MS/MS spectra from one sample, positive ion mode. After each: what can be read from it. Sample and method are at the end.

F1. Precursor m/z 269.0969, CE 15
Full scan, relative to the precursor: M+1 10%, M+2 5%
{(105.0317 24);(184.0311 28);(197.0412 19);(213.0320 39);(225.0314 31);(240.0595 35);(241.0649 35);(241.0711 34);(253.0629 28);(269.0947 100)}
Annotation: Precursor loses C2H4 to 241.0649, C4H8 to 213.0320. No confident formula. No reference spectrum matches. Retention time: 19.5 min.

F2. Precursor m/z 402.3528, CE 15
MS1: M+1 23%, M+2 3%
{(69.0687 3);(95.0844 4) "C7H11+";(243.7980 2);(283.2611 100) "C18H35O2+";(284.2639 22);(402.3493 10);(402.3580 6) "precursor"}
Annotation: [M]+ of C23H48NO4; a weak lead is 2-hexadecanoyloxyethyl-bis(2-hydroxyethyl)-methylazanium, CCCCCCCCCCCCCCCC(=O)OCC[N+](C)(CCO)CCO or something close to it. Estimated probability 0.69. Retention time: 15.4 min.
Possible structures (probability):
- 2-hexadecanoyloxyethyl-bis(2-hydroxyethyl)-methylazanium, CCCCCCCCCCCCCCCC(=O)OCC[N+](C)(CCO)CCO as [M]+: 0.69
- 2-[2-[2-(methylamino)ethoxy]ethoxy]ethyl hexadecanoate, CCCCCCCCCCCCCCCC(=O)OCCOCCOCCNC as [M+H]+: 0.05
- not listed: 0.26

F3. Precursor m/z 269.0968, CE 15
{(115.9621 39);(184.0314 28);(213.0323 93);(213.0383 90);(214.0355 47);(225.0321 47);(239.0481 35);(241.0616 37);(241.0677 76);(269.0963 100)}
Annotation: Tentative composition C17H17OS+. Much of the strong signal is not assigned to this ion. Retention time: 19.8 min.

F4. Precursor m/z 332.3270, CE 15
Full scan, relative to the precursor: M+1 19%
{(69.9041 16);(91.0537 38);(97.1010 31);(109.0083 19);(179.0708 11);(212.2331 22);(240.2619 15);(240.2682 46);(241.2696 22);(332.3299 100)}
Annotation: Tentative composition C23H42N+. A better scan would help confirm this. Retention time: 15.5 min.

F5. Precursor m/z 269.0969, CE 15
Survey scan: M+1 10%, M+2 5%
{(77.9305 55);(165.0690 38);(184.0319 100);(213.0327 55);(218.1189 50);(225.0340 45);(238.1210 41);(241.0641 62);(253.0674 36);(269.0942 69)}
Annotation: Precursor loses C2H4 to 241.0641, C4H8 to 213.0327. No confident formula. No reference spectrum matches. Retention time: 19.5 min.

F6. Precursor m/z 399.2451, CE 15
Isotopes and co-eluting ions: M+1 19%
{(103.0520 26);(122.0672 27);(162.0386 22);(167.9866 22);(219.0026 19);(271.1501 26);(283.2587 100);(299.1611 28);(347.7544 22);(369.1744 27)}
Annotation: No confident formula. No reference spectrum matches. Retention time: 16.2 min.

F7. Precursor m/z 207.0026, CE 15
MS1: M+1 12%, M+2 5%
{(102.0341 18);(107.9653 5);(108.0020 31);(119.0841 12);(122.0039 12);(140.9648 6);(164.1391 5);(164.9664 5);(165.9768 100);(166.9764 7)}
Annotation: Reads as metal adduct ion. Estimated probability 0.50. Retention time: 4.2 min.

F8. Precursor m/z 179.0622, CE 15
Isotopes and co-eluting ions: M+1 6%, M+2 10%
{(98.9625 8);(125.9621 12);(135.0141 66);(136.0209 65) "C7H6NS+ loss of C2H5N";(136.9149 7);(138.0155 22);(139.0182 10);(142.0727 9);(164.0399 36);(179.0607 100)}
Annotation: Likely formula C9H10N2S ([M+H]+, ion C9H11N2S+). A better scan would help confirm this. Estimated probability 0.79. Retention time: 3.0 min.
Possible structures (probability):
- N,N-dimethyl-1,3-benzothiazol-2-amine, CN(C)c1nc2ccccc2s1 as [M+H]+: 0.17
- N,N-dimethyl-1,3-benzothiazol-1-ium-1-amine, CN(C)[s+]1cnc2ccccc21 as [M]+: 0.05
- not listed: 0.78

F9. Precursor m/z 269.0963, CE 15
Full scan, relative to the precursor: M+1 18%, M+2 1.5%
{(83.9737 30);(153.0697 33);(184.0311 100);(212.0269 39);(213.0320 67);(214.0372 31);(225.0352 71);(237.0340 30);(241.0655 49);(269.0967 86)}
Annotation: Tentative composition C17H17OS+. Much of the strong signal is not assigned to this ion. Retention time: 19.6 min.

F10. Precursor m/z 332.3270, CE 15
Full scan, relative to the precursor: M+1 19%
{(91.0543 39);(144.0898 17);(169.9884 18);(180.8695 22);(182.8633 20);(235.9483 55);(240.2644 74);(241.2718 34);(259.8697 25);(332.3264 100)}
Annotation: Tentative composition C23H42N+. A better scan would help confirm this. Much of the strong signal is not assigned to this ion. Retention time: 15.5 min.

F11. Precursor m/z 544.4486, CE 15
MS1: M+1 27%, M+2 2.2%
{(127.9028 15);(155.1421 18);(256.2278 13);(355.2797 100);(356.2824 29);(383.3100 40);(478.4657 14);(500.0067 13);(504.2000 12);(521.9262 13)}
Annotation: Tentative formulas, best first: C31H63NO4P+ (49% of fragment height). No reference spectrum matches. Retention time: 21.3 min.

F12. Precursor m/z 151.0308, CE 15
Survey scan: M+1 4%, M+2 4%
{(77.0385 10) "C6H5+ phenyl";(92.9642 11);(109.0107 42) "C6H5S+ loss of CH2N2";(124.0197 14) "C6H6NS+ loss of HCN";(151.0299 100)}
Annotation: Likely 2-Aminobenzothiazole, Nc1nc2ccccc2s1 (C7H6N2S, [M+H]+). Estimated probability 0.72. Retention time: 1.5 min.
Possible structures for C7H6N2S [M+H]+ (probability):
- 2-Aminobenzothiazole, Nc1nc2ccccc2s1: 0.72
- not listed: 0.28

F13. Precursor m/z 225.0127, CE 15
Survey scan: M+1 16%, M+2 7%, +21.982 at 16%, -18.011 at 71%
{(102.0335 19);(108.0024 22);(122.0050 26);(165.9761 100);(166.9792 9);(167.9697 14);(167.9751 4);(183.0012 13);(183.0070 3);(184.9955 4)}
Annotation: Precursor loses C2H2O to 183.0012. Tentative formulas, best first: C8H5N2O6+ (52% of fragment height). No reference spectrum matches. Retention time: 4.2 min.

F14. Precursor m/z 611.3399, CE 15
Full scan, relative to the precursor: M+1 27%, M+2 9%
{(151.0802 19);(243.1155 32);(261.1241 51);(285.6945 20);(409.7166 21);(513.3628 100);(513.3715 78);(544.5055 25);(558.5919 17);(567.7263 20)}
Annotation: Precursor loses H3PO4 to 513.3628. No confident formula. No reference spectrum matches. Retention time: 21.1 min.

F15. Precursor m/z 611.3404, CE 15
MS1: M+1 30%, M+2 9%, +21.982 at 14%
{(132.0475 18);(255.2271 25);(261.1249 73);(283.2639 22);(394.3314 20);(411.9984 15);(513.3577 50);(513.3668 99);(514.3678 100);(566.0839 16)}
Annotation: Precursor loses H3PO4 to 513.3668, H3PO4 to 513.3577. No confident formula. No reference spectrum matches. Retention time: 20.9 min.

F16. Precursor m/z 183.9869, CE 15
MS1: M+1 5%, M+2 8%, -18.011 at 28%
{(102.0319 19) "C7H4N+ loss of H2OS2";(108.0030 22);(122.0037 49) "C6H4NS+ loss of CH2OS";(123.0066 11);(138.9645 17);(141.9705 16);(165.9763 100) "C7H4NS2+ loss of H2O";(167.9709 18);(168.9721 7);(183.9897 11) "precursor"}
Annotation: Tentatively 2-hydroxysulfanyl-1,3-benzothiazole, OSc1nc2ccccc2s1 (C7H5NOS2, [M+H]+). Estimated probability 0.57. Retention time: 5.6 min.
Possible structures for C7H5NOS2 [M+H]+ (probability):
- 2-hydroxysulfanyl-1,3-benzothiazole, OSc1nc2ccccc2s1: 0.57
- not listed: 0.43

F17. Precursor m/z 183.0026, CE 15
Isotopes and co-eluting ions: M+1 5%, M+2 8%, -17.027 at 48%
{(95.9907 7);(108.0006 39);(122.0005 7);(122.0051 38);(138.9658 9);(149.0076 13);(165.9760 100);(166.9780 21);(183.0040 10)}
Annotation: Precursor loses NH3 to 165.9760. Tentative formulas, best first: C7H7N2S2+ (72% of fragment height); C7H4FN2OS+ (72% of fragment height); C4H5F2N2O2S+ (79% of fragment height). If right, neutral C7H6N2S2, [M+H]+. Assuming C7H7N2S2+: fragment formulas: 165.9760 C7H4NS2+, 122.0051 C6H4NS+, 95.9907 C4H2NS+. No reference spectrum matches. Retention time: 4.2 min.

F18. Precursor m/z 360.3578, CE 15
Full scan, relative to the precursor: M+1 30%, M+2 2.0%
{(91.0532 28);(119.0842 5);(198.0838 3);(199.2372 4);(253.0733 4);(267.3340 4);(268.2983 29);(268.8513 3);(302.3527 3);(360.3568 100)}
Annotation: Tentative formulas, best first: C25H46N+ (42% of fragment height). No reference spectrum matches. Retention time: 17.5 min.

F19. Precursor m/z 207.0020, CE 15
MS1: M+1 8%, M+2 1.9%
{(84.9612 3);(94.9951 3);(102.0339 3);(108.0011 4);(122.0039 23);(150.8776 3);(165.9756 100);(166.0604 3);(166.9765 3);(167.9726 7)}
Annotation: Reads as metal adduct ion. Estimated probability 0.50. Retention time: 6.0 min.

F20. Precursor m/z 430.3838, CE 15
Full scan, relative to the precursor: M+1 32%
{(88.0774 3);(125.0946 2);(144.0929 3);(311.2917 100) "C20H39O2+";(312.2934 23);(313.0021 2);(313.2921 2);(349.1117 3);(414.4227 3);(430.3868 9) "precursor"}
Annotation: [M]+ of C25H52NO4; a weak lead is bis(2-hydroxyethyl)-methyl-(2-octadecanoyloxyethyl)azanium, CCCCCCCCCCCCCCCCCC(=O)OCC[N+](C)(CCO)CCO or something close to it. Estimated probability 0.60. Retention time: 17.5 min.
Possible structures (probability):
- bis(2-hydroxyethyl)-methyl-(2-octadecanoyloxyethyl)azanium, CCCCCCCCCCCCCCCCCC(=O)OCC[N+](C)(CCO)CCO as [M]+: 0.60
- 2-(2-prop-2-enoxyethoxy)ethyl octadecanoate, C=CCOCCOCCOC(=O)CCCCCCCCCCCCCCCCC as [M+NH4]+: 0.04
- 2-[2-[2-(methylamino)ethoxy]ethoxy]ethyl octadecanoate, CCCCCCCCCCCCCCCCCC(=O)OCCOCCOCCNC as [M+H]+: 0.03
- not listed: 0.33

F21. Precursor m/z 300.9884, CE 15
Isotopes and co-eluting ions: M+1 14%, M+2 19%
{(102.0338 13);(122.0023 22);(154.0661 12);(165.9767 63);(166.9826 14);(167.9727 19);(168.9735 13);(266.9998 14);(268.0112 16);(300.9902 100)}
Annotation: Precursor loses H2S to 266.9998. Tentative formulas, best first: C10H6FN2O6S+ (57% of fragment height). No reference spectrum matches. Retention time: 16.6 min.

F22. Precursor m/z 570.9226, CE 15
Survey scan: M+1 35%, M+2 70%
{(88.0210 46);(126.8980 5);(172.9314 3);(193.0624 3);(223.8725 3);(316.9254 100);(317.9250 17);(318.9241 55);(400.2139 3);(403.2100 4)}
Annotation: Reads as inorganic or metal-containing ion. Estimated probability 0.80. Retention time: 9.9 min.

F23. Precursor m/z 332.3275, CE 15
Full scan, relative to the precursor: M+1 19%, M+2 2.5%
{(91.0531 17) "C7H7+";(119.0837 2) "C9H11+";(135.0787 4);(183.1156 2);(212.2318 2);(240.2665 41) "C16H34N+ loss of C7H8";(241.2626 3);(241.2704 10);(261.8911 2);(332.3267 100) "precursor"}
Annotation: [M]+ of C23H42N; a weak lead is Benzyl-dimethyl-tetradecylammonium, CCCCCCCCCCCCCC[N+](C)(C)Cc1ccccc1 or something close to it. A better scan would help confirm this. Estimated probability 0.54. Retention time: 15.6 min.
Possible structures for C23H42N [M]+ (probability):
- Benzyl-dimethyl-tetradecylammonium, CCCCCCCCCCCCCC[N+](C)(C)Cc1ccccc1: 0.54
- benzyl-ethyl-methyl-tridecylazanium, CCCCCCCCCCCCC[N+](C)(CC)Cc1ccccc1: 0.04
- not listed: 0.42

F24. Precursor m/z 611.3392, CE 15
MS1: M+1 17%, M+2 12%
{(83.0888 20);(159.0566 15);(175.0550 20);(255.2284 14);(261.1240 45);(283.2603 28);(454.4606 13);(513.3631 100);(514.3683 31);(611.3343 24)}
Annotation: Precursor loses H3PO4 to 513.3631. No confident formula. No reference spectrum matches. Retention time: 20.7 min.

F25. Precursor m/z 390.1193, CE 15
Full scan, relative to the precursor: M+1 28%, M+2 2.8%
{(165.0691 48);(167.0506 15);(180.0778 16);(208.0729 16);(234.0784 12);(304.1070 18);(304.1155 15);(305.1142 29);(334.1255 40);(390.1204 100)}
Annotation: Precursor loses C3H2O3 to 304.1155. No confident formula. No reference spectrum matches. Retention time: 20.2 min.

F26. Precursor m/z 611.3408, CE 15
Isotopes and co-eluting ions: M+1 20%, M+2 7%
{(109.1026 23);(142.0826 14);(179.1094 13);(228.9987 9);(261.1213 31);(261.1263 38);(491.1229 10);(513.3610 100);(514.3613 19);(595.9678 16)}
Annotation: Precursor loses H3PO4 to 513.3610. No confident formula. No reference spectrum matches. Retention time: 20.6 min.

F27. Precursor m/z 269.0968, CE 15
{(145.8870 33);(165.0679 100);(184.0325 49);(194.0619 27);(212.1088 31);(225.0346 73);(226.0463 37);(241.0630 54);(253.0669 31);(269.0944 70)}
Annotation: Precursor loses C2H4 to 241.0630. No confident formula. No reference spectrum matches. Retention time: 19.8 min.

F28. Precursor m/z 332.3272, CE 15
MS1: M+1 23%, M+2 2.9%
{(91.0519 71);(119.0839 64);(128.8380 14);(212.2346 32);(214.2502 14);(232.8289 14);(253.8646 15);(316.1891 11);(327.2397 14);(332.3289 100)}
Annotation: Tentative formulas, best first: C23H42N+ (41% of fragment height). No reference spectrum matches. Retention time: 15.0 min.

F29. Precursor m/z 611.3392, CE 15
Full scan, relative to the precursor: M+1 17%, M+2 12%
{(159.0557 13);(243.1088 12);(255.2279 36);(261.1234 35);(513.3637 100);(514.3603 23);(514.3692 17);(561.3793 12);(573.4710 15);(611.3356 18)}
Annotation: Precursor loses H3PO4 to 513.3637. No confident formula. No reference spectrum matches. Retention time: 20.7 min.

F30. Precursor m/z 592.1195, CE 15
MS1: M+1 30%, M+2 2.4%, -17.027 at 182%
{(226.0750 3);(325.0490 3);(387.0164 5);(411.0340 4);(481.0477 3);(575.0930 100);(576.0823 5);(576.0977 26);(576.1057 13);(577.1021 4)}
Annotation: Precursor loses NH3 to 575.0930. Tentative formulas, best first: C31H23NNaO10+ (81% of fragment height). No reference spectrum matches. Retention time: 18.4 min.

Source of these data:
Acquired on: Waters SYNAPT G2-S
